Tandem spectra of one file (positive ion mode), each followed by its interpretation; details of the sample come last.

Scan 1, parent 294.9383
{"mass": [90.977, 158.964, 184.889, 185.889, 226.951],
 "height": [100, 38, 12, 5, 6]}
Likely inorganic or metal-containing ion. RT = 472 s

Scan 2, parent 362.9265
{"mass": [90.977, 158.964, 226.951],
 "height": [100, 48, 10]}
Likely salt cluster ion: C5H5O10Na6+. RT = 472 s

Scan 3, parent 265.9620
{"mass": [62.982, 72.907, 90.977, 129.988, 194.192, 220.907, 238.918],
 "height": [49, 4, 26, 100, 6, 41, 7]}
Likely inorganic or metal-containing ion. RT = 474 s

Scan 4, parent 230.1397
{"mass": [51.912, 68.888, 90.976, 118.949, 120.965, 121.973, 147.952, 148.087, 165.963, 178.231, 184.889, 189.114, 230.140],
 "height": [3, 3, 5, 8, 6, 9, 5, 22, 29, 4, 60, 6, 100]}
Best ion formula, uncertain: C12H16N5+. Another ion of the same compound would help confirm this. RT = 474 s

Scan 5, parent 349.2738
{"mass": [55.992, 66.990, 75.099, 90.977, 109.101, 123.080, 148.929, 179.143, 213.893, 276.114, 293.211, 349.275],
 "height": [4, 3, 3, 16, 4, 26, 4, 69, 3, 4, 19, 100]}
Likely formula C22H36O3 ([M+H]+, ion C22H37O3+). RT = 475 s.
Ranked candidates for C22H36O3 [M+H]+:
12,15-Epoxy-13,14-dimethyleicosa-10,12,14-trienoic acid, CCCCCc1oc(C=CCCCCCCCCC(=O)O)c(C)c1C (0.20)
none of these (0.80)
Peak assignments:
m/z 109.101 C8H13+
m/z 123.080 C8H11O+
m/z 179.143 C12H19O+
m/z 293.211 C18H29O3+ (C4H8 lost)
m/z 349.275 C22H37O3+ precursor

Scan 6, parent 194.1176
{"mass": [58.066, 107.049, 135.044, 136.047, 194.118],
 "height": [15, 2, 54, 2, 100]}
[M]+ of C11H16NO2; best candidate, uncertain: (4-carboxyphenyl)methyl-trimethylazanium, C[N+](C)(C)Cc1ccc(C(=O)O)cc1. RT = 475 s.
Ranked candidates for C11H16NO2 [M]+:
(4-carboxyphenyl)methyl-trimethylazanium, C[N+](C)(C)Cc1ccc(C(=O)O)cc1 (0.58)
(3-carboxyphenyl)methyl-trimethylazanium, C[N+](C)(C)Cc1cccc(C(=O)O)c1 (0.06)
none of these (0.36)
Peak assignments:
m/z 58.066 C3H8N+
m/z 107.049 C7H7O+ (C4H9NO lost)
m/z 135.044 C8H7O2+ (C3H9N lost)
m/z 194.118 C11H16NO2+ precursor

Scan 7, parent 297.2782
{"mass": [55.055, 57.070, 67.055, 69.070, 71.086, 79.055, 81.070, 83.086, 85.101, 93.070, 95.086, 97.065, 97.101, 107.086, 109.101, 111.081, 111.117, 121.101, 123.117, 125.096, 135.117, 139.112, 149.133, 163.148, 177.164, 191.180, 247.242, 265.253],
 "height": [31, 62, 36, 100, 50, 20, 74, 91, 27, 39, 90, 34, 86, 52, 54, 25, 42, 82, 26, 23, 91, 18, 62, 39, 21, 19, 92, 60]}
A weak lead: FA 18:1 methyl ester, C19H36O2, [M+H]+. RT = 475 s.
Peak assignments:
m/z 55.055 C4H7+
m/z 57.070 C4H9+
m/z 67.055 C5H7+
m/z 69.070 C5H9+
m/z 71.086 C5H11+
m/z 79.055 C6H7+
m/z 81.070 C6H9+
m/z 83.086 C6H11+
m/z 85.101 C6H13+
m/z 93.070 C7H9+
m/z 95.086 C7H11+
m/z 97.065 C6H9O+
m/z 97.101 C7H13+
m/z 107.086 C8H11+
m/z 109.101 C8H13+
m/z 111.081 C7H11O+
m/z 111.117 C8H15+
m/z 121.101 C9H13+
m/z 123.117 C9H15+
m/z 125.096 C8H13O+
m/z 135.117 C10H15+
m/z 139.112 C9H15O+
m/z 149.133 C11H17+
m/z 163.148 C12H19+
m/z 247.242 C18H31+ (CH6O2 lost)
m/z 265.253 C18H33O+ (CH4O lost)

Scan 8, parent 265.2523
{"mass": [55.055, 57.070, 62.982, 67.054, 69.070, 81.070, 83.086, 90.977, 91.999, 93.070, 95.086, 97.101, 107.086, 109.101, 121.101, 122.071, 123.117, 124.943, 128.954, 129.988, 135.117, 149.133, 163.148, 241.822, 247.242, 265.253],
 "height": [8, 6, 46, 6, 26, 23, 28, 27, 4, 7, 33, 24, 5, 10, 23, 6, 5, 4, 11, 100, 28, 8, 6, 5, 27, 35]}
Best ion formula, uncertain: C18H33O+. Class: Fatty Acyls. RT = 476 s.
Peak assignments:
m/z 55.055 C4H7+
m/z 57.070 C4H9+
m/z 67.054 C5H7+
m/z 69.070 C5H9+
m/z 81.070 C6H9+
m/z 83.086 C6H11+
m/z 93.070 C7H9+
m/z 95.086 C7H11+
m/z 97.101 C7H13+
m/z 107.086 C8H11+
m/z 109.101 C8H13+
m/z 121.101 C9H13+
m/z 123.117 C9H15+
m/z 135.117 C10H15+
m/z 149.133 C11H17+
m/z 163.148 C12H19+
m/z 247.242 C18H31+ (H2O lost)
m/z 265.253 C18H33O+ precursor

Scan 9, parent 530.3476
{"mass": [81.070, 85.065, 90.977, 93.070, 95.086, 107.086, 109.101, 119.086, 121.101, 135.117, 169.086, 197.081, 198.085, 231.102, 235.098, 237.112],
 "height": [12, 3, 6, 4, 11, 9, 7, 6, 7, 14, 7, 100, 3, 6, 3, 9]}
Best ion formula, uncertain: C31H48NO6+. RT = 477 s.
Peak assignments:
m/z 81.070 C6H9+
m/z 95.086 C7H11+
m/z 107.086 C8H11+
m/z 109.101 C8H13+
m/z 119.086 C9H11+
m/z 121.101 C9H13+
m/z 135.117 C10H15+
m/z 169.086 C9H13O3+
m/z 197.081 C10H13O4+
m/z 231.102 C14H15O3+
m/z 237.112 C13H17O4+

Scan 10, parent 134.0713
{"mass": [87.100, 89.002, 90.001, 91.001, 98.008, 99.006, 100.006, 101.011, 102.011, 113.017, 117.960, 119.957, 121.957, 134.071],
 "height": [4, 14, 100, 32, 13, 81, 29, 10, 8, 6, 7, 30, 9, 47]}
Best ion formula, uncertain: C7H8N3+. This spectrum alone may not be enough to confirm it. Some main peaks are unassigned, so the spectrum may be mixed. RT = 478 s

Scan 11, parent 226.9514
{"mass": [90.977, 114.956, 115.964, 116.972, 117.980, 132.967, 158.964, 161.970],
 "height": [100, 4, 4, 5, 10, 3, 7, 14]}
Likely inorganic or metal-containing ion. RT = 482 s

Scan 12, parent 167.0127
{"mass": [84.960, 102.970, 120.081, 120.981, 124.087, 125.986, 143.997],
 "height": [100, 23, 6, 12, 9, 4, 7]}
Likely inorganic or metal-containing ion. RT = 482 s

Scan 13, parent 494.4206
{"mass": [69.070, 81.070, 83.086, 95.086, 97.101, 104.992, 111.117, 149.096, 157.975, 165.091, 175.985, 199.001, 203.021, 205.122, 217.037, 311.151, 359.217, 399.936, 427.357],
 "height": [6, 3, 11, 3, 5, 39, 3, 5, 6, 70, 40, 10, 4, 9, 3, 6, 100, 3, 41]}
Best ion formula, uncertain: C30H56NO4+. A better scan would help confirm this. Some main peaks are unassigned, so the spectrum may be mixed. RT = 483 s

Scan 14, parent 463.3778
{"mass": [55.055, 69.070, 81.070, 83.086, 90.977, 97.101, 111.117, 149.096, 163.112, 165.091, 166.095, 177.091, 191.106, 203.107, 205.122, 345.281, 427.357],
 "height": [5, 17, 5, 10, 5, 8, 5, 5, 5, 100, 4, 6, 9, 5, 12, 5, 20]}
Tentatively Cc1c(C)c2c(c(C)c1O)CCC(C)(CCCC(C)CCCC(C)(O)CCCC(C)(C)O)O2 or a related isomer (C29H50O4, [M+H]+). Class: Prenol lipids. RT = 483 s.
Ranked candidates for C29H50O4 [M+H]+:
Cc1c(C)c2c(c(C)c1O)CCC(C)(CCCC(C)CCCC(C)(O)CCCC(C)(C)O)O2 (0.15)
Cc1c(C)c2c(c(C)c1O)CCC(C)(CCCC(C)CC(O)CC(C)CCCC(C)(C)O)O2 (0.05)
none of these (0.80)
Peak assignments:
m/z 55.055 C4H7+
m/z 69.070 C5H9+
m/z 81.070 C6H9+
m/z 83.086 C6H11+
m/z 97.101 C7H13+
m/z 111.117 C8H15+
m/z 149.096 C10H13O+
m/z 163.112 C11H15O+
m/z 165.091 C10H13O2+
m/z 177.091 C11H13O2+
m/z 191.106 C12H15O2+
m/z 203.107 C13H15O2+
m/z 205.122 C13H17O2+
m/z 427.357 C29H47O2+ (2 H2O lost)

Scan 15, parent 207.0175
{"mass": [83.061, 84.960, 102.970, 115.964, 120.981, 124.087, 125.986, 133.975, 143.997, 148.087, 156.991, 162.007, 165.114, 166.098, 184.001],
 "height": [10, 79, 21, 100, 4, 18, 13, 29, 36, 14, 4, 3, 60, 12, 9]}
Likely inorganic or metal-containing ion. A better scan would help confirm this. RT = 483 s

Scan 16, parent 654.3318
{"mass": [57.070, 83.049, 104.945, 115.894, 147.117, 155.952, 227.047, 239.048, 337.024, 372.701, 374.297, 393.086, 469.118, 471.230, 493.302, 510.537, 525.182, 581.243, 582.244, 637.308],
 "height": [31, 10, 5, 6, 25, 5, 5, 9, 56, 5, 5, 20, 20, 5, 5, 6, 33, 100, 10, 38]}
[M+NH4]+ of C33H50O8P2; best candidate, uncertain: CC(C)(C)c1ccc(OP2(=O)OCC3(CO2)COP(=O)(Oc2ccc(C(C)(C)C)cc2C(C)(C)C)OC3)c(C(C)(C)C)c1. RT = 484 s.
Ranked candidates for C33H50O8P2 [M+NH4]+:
CC(C)(C)c1ccc(OP2(=O)OCC3(CO2)COP(=O)(Oc2ccc(C(C)(C)C)cc2C(C)(C)C)OC3)c(C(C)(C)C)c1 (0.64)
none of these (0.36)
Peak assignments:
m/z 57.070 C4H9+
m/z 83.049 C5H7O+
m/z 147.117 C11H15+
m/z 227.047 C10H12O4P+
m/z 239.048 C11H12O4P+
m/z 337.024 C11H15O8P2+
m/z 393.086 C15H23O8P2+
m/z 469.118 C21H27O8P2+
m/z 525.182 C25H35O8P2+
m/z 581.243 C29H43O8P2+ (C4H11N lost)
m/z 637.308 C33H51O8P2+ (NH3 lost)

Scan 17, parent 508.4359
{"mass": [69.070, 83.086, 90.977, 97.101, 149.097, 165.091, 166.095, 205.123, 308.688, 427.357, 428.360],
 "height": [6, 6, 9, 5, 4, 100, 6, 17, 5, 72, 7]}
Composition C31H58NO4+; not identified further. Class: Prenol lipids. A better scan would help confirm this. RT = 484 s.
Peak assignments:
m/z 69.070 C5H9+
m/z 83.086 C6H11+
m/z 97.101 C7H13+
m/z 149.097 C10H13O+
m/z 165.091 C10H13O2+
m/z 205.123 C13H17O2+
m/z 427.357 C29H47O2+ (C2H11NO2 lost)

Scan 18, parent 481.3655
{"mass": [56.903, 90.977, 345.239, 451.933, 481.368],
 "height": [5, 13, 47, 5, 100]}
Best ion formula, uncertain: C30H50NaO3+. Another ion of the same compound would help confirm this. RT = 485 s

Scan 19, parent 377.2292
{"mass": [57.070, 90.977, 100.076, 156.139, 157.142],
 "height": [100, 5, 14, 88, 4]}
Candidate ion formulas, none certain: C17H33N2O7+ 0.12. Small ions: 156.139 C9H18NO+, 100.076 C5H10NO+, 57.070 C4H9+. RT = 485 s
